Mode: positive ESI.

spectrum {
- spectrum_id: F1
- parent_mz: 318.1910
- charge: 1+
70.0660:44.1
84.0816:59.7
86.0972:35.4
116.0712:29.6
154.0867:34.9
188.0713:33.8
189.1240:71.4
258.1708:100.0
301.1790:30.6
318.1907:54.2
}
Tentative composition C15H28NO6+. This spectrum alone may not be enough to confirm it. Confidence 0.55. Eluted at 548 s.
Peak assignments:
m/z 318.1907 C15H28NO6+ precursor
m/z 258.1708 C13H24NO4+ loss of C2H4O2
m/z 154.0867 C8H12NO2+
m/z 116.0712 C5H10NO2+
m/z 86.0972 C5H12N+
m/z 84.0816 C5H10N+
m/z 70.0660 C4H8N+

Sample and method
Sample origin: Mus musculus
MS platform: Q-Exactive
Study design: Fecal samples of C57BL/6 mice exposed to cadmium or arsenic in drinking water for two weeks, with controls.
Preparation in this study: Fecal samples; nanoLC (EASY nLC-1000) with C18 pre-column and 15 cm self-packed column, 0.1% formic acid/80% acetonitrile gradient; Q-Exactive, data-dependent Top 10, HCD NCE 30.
Time: 2 weeks exposure
Material: feces
Method: nanoLC Q-Exactive positive DDA
Strain: C57BL/6
Medium: drinking water
Data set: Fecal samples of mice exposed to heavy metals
